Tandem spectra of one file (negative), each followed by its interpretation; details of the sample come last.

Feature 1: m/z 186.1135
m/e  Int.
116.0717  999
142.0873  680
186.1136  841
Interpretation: C9H16NO3-; most likely C9H17NO3 as [M-H]-. No structure assigned. Class: Carboxylic acids and derivatives.
Possible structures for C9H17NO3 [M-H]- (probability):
0.10 CC(CC=O)NC(C(=O)O)C(C)C (in silico)
0.08 2-[(3-hydroxycyclobutyl)amino]-3-methylbutanoic acid, CC(C)C(NC1CC(O)C1)C(=O)O
0.82 other

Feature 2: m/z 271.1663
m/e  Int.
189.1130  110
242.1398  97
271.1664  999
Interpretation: C13H23N2O4-; most likely C13H24N2O4 as [M-H]-. No structure assigned.

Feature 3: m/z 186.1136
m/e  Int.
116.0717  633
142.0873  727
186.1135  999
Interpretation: C9H16NO3-; most likely C9H17NO3 as [M-H]-. No structure assigned. Class: Carboxylic acids and derivatives.
Possible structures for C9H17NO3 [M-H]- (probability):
0.10 CC(CC=O)NC(C(=O)O)C(C)C (in silico)
0.08 2-[(3-hydroxycyclobutyl)amino]-3-methylbutanoic acid, CC(C)C(NC1CC(O)C1)C(=O)O
0.82 other

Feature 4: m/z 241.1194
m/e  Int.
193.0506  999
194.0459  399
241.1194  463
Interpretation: The ion is C11H17N2O4-. A better scan would help confirm this. Some main peaks are unassigned, so the spectrum may be mixed.

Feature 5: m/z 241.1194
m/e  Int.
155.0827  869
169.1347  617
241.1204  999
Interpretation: Fragments: 169.1347 C9H17N2O-, 155.0827 C7H11N2O2-. C11H17N2O4-; most likely C11H18N2O4 as [M-H]-. No structure assigned. Class: Carboxylic acids and derivatives.

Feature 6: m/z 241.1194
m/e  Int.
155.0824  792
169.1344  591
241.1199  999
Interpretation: Peaks explained: 169.1344 C9H17N2O-, 155.0824 C7H11N2O2-. C11H17N2O4-; most likely C11H18N2O4 as [M-H]-. No structure assigned. Class: Carboxylic acids and derivatives.

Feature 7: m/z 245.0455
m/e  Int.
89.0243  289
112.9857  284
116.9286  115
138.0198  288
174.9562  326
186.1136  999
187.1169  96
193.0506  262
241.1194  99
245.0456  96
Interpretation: Low-mass fragments fit 89.0243 C3H5O3-. Possible markers: 89.0243 (lactate).

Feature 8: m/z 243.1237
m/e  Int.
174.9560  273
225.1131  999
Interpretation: Losses from the precursor: H2O to 225.1131. C12H19O5-; most likely C12H20O5 as [M-H]-. No structure assigned.

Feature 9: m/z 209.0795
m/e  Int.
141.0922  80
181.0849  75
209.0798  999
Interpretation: Losses from the precursor: CO to 181.0849. [M+Na-2H]- of C9H16O4, probably Azelaic acid, O=C(O)CCCCCCCC(=O)O. Class: Fatty Acyls. This ion alone may not settle the call.

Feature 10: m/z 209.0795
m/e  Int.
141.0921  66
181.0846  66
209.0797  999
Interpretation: Losses from the precursor: CO to 181.0846. [M+Na-2H]- of C9H16O4, probably Azelaic acid, O=C(O)CCCCCCCC(=O)O. Class: Fatty Acyls. This ion alone may not settle the call.

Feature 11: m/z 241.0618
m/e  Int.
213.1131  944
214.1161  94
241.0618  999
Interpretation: The ion is C13H9N2O3-. A better scan would help confirm this.

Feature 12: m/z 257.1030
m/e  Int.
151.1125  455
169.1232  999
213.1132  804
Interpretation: Losses from the precursor: CO2 to 213.1132. Fragments: 213.1132 C11H17O4-, 169.1232 C10H17O2-, 151.1125 C10H15O-. C12H17O6-; most likely C12H18O6 as [M-H]-. No structure assigned.

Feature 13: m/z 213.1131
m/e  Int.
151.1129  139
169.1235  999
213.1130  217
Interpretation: Losses from the precursor: CO2 to 169.1235. Peaks explained: 169.1235 C10H17O2-, 151.1129 C10H15O-. C11H17O4-; most likely C11H18O4 as [M-H]-. No structure assigned.

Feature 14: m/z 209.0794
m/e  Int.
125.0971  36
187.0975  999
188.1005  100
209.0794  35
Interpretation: Ion formula probably C9H14NaO4-. This ion alone may not settle the call. Some main peaks are unassigned, so the spectrum may be mixed.

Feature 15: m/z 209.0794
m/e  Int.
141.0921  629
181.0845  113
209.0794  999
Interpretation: Losses from the precursor: CO to 181.0845. [M+Na-2H]- of C9H16O4, probably Azelaic acid, O=C(O)CCCCCCCC(=O)O. Class: Fatty Acyls. This ion alone may not settle the call.

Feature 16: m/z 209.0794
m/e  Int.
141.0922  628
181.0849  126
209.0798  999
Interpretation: Losses from the precursor: CO to 181.0849. [M+Na-2H]- of C9H16O4, probably Azelaic acid, O=C(O)CCCCCCCC(=O)O. Class: Fatty Acyls. This ion alone may not settle the call.

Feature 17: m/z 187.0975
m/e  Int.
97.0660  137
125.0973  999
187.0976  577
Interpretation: The ion is C9H15O4-. Class: Fatty Acyls.

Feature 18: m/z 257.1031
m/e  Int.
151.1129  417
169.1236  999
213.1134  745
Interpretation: Losses from the precursor: CO2 to 213.1134. C12H17O6-; most likely C12H18O6 as [M-H]-. No structure assigned.

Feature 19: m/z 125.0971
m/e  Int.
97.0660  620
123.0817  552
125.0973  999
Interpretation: Losses from the precursor: C2H4 to 97.0660. The ion is C8H13O-. Class: Organooxygen compounds. Possibly formed in the source.

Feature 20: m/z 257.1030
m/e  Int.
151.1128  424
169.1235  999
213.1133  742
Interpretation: Losses from the precursor: CO2 to 213.1133. C12H17O6-; most likely C12H18O6 as [M-H]-. No structure assigned.

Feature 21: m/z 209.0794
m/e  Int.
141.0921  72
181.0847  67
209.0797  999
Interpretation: Losses from the precursor: CO to 181.0847. [M+Na-2H]- of C9H16O4, probably Azelaic acid, O=C(O)CCCCCCCC(=O)O. Class: Fatty Acyls. This ion alone may not settle the call.

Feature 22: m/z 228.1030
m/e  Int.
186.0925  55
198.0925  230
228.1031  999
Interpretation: Losses from the precursor: CH2O to 198.0925, C2H2O to 186.0925. C14H14NO2-; most likely C14H15NO2 as [M-H]-. No structure assigned.

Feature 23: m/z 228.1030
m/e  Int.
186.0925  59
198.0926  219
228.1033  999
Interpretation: Losses from the precursor: CH2O to 198.0926, C2H2O to 186.0925. C14H14NO2-; most likely C14H15NO2 as [M-H]-. No structure assigned.

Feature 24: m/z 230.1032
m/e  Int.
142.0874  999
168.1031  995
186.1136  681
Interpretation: Losses from the precursor: CO2 to 186.1136. C10H16NO5-; most likely C10H17NO5 as [M-H]-. No structure assigned. Class: Carboxylic acids and derivatives.

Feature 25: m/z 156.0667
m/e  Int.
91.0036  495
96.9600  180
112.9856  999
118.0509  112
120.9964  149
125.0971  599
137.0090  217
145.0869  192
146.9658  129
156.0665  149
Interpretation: Ion formula probably C7H10NO3-. Some main peaks are unassigned, so the spectrum may be mixed.

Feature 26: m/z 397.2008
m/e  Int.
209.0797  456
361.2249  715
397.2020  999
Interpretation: Losses from the precursor: HCl to 361.2249. Ion formula probably C19H30ClN4O3-.

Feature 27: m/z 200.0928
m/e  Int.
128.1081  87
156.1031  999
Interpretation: Losses from the precursor: CO2 to 156.1031. C9H14NO4-; most likely C9H15NO4 as [M-H]-. No structure assigned.
Possible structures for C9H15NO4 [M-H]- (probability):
0.10 4-methyl-2-(2-oxopropanoylamino)pentanoic acid, CC(=O)C(=O)NC(CC(C)C)C(=O)O
0.90 other

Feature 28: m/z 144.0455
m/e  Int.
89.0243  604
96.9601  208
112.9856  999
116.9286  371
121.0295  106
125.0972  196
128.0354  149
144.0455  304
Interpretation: Unassigned.

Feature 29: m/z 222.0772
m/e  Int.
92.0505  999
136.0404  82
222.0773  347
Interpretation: C11H12NO4-; most likely C11H13NO4 as [M-H]-. No structure assigned.

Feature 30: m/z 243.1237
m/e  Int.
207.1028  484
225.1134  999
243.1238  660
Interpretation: Losses from the precursor: H2O to 225.1134, 2 H2O to 207.1028. C12H19O5-; most likely C12H20O5 as [M-H]-. No structure assigned.
Possible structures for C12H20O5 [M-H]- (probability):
0.06 4-Oxododecanedioic acid, O=C(O)CCCCCCCC(=O)CCC(=O)O
0.06 6-Oxododecanedioic acid, O=C(O)CCCCCC(=O)CCCCC(=O)O
0.88 other
